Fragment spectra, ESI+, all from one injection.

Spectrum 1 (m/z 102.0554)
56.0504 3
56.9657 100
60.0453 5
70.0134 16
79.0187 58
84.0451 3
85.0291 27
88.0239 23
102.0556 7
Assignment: Mass differences fit NH3 to 85.0291. Main product ions: 85.0291 C4H5O2+, 60.0453 C2H6NO+. Ion formula probably C4H8NO2+. Much of the strong signal is not assigned to this ion. RT = 1.5 min

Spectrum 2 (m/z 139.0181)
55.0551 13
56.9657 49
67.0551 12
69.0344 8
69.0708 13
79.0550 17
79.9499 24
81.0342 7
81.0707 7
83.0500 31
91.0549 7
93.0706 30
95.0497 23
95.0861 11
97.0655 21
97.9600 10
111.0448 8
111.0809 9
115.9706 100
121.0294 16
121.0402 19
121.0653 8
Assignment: By mass alone: 55.0551 C4H7+. RT = 1.5 min

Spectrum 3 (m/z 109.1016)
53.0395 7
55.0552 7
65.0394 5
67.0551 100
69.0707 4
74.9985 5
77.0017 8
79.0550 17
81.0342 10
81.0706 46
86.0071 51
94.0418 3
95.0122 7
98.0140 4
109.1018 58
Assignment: Mass differences fit C2H4 to 81.0706, C3H6 to 67.0551. Fragments: 81.0706 C6H9+, 79.0550 C6H7+, 67.0551 C5H7+, 65.0394 C5H5+, 55.0552 C4H7+, 53.0395 C4H5+. Ion formula probably C8H13+. RT = 1.5 min

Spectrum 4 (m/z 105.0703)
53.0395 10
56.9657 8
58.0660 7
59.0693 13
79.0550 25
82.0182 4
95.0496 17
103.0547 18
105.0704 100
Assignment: Assigned ions: 79.0550 C6H7+, 53.0395 C4H5+. The ion is C8H9+. RT = 1.5 min

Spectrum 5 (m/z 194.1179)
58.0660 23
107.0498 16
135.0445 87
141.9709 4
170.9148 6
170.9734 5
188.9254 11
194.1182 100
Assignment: Mass differences fit C3H9N to 135.0445. Peaks explained: 135.0445 C8H7O2+, 107.0498 C7H7O+, 58.0660 C3H8N+. Ion C11H16NO2+, likely [M]+ of C11H16NO2; structure open. RT = 1.5 min.
Structure candidates for C11H16NO2 [M]+, most likely first: (4-carboxyphenyl)methyl-trimethylazanium, C[N+](C)(C)Cc1ccc(C(=O)O)cc1 0.57; (3-carboxyphenyl)methyl-trimethylazanium, C[N+](C)(C)Cc1cccc(C(=O)O)c1 0.06; not listed 0.37

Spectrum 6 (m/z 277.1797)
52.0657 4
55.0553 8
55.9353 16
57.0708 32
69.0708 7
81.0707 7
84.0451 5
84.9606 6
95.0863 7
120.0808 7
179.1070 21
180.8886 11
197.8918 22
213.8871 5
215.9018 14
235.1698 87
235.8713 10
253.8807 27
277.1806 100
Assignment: Mass differences fit C2H2O to 235.1698. Fragment formulas: 235.1698 C15H23O2+, 179.1070 C11H15O2+, 95.0863 C7H11+, 69.0708 C5H9+, 57.0708 C4H9+, 55.0553 C4H7+. Ion formula probably C17H25O3+. RT = 1.6 min.
Structure candidates for C17H24O3 [M+H]+, most likely first: (2,6-ditert-butyl-4-formylphenyl) acetate, CC(=O)Oc1c(C(C)(C)C)cc(C=O)cc1C(C)(C)C 0.46; not listed 0.54

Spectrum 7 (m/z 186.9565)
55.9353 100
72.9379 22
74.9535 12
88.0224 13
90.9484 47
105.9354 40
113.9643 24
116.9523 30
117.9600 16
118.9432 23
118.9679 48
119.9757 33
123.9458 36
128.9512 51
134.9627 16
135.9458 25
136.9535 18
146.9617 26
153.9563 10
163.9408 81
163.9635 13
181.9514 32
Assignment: Reads as inorganic or metal-containing ion. RT = 1.6 min

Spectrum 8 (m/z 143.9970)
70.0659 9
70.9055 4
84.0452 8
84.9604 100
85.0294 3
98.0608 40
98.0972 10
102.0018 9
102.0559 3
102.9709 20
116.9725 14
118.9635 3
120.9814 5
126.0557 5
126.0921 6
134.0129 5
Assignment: Probably not a sample metabolite as such: calcium adduct ion, CaC4H5N2Na+. This scan alone may not settle the call. RT = 1.6 min

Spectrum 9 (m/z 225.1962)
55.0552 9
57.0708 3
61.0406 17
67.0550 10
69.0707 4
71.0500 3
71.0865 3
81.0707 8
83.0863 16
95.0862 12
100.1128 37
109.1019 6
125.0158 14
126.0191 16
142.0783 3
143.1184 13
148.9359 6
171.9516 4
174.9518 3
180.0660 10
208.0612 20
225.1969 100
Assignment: Peaks explained: 143.1184 C7H15N2O+, 100.1128 C6H14N+, 83.0863 C6H11+. Tentatively Dicyclohexylurea, O=C(NC1CCCCC1)NC1CCCCC1 (C13H24N2O, [M+H]+). RT = 1.6 min.
Structure candidates for C13H24N2O [M+H]+, most likely first: Dicyclohexylurea, O=C(NC1CCCCC1)NC1CCCCC1 0.52; not listed 0.48

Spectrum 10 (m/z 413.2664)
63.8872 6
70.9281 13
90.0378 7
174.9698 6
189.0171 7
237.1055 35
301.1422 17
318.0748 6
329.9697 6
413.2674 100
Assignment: Ion formula probably C24H38NaO4+. This scan alone may not settle the call. RT = 1.7 min

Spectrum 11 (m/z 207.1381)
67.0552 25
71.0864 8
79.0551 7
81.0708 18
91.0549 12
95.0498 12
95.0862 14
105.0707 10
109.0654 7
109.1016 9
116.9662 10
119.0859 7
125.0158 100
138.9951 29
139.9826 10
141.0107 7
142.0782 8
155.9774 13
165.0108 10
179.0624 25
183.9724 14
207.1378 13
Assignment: Ion formula probably C13H19O2+. This spectrum alone may not be enough to confirm it. Much of the strong signal is not assigned to this ion. RT = 1.7 min

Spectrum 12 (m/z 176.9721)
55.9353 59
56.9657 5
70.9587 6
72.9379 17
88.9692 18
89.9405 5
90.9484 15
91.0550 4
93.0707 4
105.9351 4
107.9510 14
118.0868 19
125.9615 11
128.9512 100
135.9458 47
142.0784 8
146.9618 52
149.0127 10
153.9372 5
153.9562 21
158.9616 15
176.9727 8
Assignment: Reads as inorganic or metal-containing ion. RT = 1.7 min

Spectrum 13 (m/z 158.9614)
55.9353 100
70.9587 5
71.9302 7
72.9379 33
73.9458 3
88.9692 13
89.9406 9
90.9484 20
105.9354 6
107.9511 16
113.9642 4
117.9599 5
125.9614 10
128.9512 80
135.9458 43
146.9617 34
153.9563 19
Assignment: Reads as inorganic or metal-containing ion. RT = 1.7 min

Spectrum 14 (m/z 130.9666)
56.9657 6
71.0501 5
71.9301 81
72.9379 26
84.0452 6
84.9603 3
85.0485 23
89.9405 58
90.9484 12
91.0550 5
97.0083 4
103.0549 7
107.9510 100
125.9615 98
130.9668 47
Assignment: Reads as inorganic or metal-containing ion. RT = 1.8 min

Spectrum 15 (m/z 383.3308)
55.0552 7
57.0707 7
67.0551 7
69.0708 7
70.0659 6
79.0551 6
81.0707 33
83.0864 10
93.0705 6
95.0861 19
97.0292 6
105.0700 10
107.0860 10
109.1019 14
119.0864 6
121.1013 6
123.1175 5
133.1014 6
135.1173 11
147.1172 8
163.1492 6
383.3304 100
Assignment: By mass alone: 147.1172 C11H15+, 135.1173 C10H15+, 109.1019 C8H13+, 107.0860 C8H11+, 105.0700 C8H9+, 95.0861 C7H11+, 83.0864 C6H11+, 81.0707 C6H9+. RT = 1.8 min

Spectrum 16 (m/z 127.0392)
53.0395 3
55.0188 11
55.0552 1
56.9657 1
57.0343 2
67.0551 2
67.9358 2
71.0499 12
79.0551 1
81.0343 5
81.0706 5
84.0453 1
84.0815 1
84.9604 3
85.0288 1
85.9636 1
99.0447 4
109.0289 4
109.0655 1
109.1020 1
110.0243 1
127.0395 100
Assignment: Mass differences fit H2O to 109.0289, CO to 99.0447, CH2O2 to 81.0343, C2H2O3 to 53.0395. By mass alone: 99.0447 C5H7O2+, 81.0343 C5H5O+, 79.0551 C6H7+, 71.0499 C4H7O+, 67.0551 C5H7+, 57.0343 C3H5O+, 55.0188 C3H3O+, 53.0395 C4H5+. RT = 1.8 min

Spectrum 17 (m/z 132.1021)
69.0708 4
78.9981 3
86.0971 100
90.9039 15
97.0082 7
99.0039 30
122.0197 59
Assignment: Mass differences fit CH2O2 to 86.0971. Ion C6H14NO2+, likely [M+H]+ of C6H13NO2; structure open. Much of the strong signal is not assigned to this ion. RT = 1.8 min

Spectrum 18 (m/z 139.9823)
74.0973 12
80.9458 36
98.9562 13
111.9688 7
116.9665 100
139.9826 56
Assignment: Reads as inorganic or metal-containing ion. RT = 1.8 min

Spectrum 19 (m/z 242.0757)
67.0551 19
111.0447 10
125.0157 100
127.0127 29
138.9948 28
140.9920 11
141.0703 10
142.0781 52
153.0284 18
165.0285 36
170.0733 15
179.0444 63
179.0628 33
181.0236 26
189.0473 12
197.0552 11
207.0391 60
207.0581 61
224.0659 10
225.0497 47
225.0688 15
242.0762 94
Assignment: Mass differences fit NH3 to 225.0497, H2O + NH3 to 207.0391, CH3NO to 197.0552. By mass alone: 141.0703 C11H9+. RT = 1.8 min

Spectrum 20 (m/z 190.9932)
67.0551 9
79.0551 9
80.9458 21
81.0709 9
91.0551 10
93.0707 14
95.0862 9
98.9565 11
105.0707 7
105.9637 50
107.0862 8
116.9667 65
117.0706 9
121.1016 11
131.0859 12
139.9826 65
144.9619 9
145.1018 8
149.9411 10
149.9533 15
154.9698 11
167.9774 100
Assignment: Reads as inorganic or metal-containing ion. This scan alone may not settle the call. RT = 1.8 min

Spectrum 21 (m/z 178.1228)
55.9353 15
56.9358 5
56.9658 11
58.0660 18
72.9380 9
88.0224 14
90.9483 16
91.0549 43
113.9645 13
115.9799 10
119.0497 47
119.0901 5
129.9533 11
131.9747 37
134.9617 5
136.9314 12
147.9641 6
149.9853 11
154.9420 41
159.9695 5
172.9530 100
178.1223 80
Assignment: Mass differences fit C3H9N to 119.0497. The ion is C11H16NO+. This scan alone may not settle the call. Much of the strong signal is not assigned to this ion. RT = 1.9 min

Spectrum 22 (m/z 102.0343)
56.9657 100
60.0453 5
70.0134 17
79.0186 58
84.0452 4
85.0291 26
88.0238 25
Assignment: No annotation. RT = 1.9 min

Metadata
Source: Mus musculus
Acquired on: Q Exactive Plus
Study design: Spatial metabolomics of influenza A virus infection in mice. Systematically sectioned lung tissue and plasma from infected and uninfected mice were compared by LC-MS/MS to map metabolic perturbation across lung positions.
Sample: treatment: influenza A virus infection; method: C8 reverse phase, positive polarity, ddMS2, Q Exactive Plus; health: influenza; latitude and longitude as deposited: 35.19 N, 97.44 W; extract: methanol-water then dichloromethane-methanol; material: lung tissue
Study: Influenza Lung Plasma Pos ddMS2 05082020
